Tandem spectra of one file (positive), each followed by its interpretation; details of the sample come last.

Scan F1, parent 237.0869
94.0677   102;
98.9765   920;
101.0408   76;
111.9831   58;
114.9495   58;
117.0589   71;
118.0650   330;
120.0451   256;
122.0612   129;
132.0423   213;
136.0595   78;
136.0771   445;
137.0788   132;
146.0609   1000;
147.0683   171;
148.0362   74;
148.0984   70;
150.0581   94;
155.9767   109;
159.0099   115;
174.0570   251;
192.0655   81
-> Tentative composition C11H13N2O4+. This spectrum alone may not be enough to confirm it. (p = 0.68). RT = 0.8 min.
Peak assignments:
  192.0655: C10H10NO3+ loss of CH3NO
  147.0683: C9H9NO+•
  146.0609: C9H8NO+ loss of C2H5NO3
  122.0612: C7H8NO+
  120.0451: C7H6NO+
  118.0650: C8H8N+
Candidates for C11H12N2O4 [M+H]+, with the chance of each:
  Formylkynurenine, NC(CC(=O)c1ccccc1NC=O)C(=O)O, p=0.47
  4-(2-aminophenyl)-2-formamido-4-oxobutanoic acid, Nc1ccccc1C(=O)CC(NC=O)C(=O)O, p=0.03
  none of these, p=0.50

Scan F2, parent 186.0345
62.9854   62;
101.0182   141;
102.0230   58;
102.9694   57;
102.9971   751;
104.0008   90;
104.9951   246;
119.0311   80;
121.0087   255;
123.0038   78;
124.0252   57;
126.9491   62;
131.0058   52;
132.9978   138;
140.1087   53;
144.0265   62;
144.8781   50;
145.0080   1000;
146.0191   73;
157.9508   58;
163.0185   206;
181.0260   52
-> Tentative composition C14H4N+. Possibly formed in the source. Much of the strong signal is not assigned to this ion. RT = 2.5 min

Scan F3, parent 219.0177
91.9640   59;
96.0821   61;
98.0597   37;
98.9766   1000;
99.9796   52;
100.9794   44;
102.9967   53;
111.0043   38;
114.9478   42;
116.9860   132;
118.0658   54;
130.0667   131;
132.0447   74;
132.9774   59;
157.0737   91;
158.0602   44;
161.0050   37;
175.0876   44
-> Likely inorganic or metal-containing ion. A better scan would help confirm this. (p = 0.78). RT = 0.9 min

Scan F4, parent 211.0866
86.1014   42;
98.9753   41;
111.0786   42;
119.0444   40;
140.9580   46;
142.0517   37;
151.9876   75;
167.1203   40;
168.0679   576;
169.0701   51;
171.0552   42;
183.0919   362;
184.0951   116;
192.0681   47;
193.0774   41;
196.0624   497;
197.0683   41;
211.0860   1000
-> Likely formula C13H10N2O ([M+H]+, ion C13H11N2O+). A better scan would help confirm this. (p = 0.78). RT = 2.0 min.
Peak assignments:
  211.0860: C13H11N2O+ precursor
  193.0774: C13H9N2+ loss of H2O
  183.0919: C12H11N2+ loss of CO
  171.0552: C10H7N2O+ loss of C3H4
  168.0679: C11H8N2+•
Candidates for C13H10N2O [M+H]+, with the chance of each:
  Pyocyanin, C[n+]1c2ccccc2nc2c([O-])cccc21, p=0.18
  none of these, p=0.82

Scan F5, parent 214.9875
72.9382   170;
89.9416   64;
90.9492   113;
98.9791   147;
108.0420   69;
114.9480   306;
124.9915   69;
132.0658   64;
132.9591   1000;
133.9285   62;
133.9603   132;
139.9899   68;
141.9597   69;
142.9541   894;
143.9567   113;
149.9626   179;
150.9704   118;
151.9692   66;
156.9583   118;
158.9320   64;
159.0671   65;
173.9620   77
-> Likely inorganic or metal-containing ion. (p = 0.80). RT = 1.9 min

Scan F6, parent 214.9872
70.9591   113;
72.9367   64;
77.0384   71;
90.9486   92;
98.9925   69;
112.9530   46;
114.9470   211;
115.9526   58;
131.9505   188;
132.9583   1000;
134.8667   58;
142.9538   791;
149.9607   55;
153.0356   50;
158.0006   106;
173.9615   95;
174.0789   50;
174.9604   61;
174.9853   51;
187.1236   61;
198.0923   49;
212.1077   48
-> Likely inorganic or metal-containing ion. (p = 0.80). RT = 2.4 min

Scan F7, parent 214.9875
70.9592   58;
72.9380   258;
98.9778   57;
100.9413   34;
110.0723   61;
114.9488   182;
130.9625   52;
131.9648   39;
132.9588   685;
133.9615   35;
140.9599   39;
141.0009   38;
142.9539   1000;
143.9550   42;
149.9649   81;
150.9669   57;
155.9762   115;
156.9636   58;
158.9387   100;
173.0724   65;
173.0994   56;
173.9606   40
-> Likely inorganic or metal-containing ion. (p = 0.80). RT = 0.7 min

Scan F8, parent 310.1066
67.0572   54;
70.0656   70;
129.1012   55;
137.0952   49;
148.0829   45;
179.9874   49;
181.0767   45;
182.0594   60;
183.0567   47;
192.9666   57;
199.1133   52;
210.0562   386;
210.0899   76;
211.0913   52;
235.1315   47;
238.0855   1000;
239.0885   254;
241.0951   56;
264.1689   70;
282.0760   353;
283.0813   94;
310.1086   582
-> Tentative composition C18H16NO4+. A better scan would help confirm this. RT = 2.6 min

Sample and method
Mass spectrometer: impact
Run type: medium control
Medium: Romling artificial sputum medium
Time: 72 h
Setting: static 24-well plate, 37 C
Data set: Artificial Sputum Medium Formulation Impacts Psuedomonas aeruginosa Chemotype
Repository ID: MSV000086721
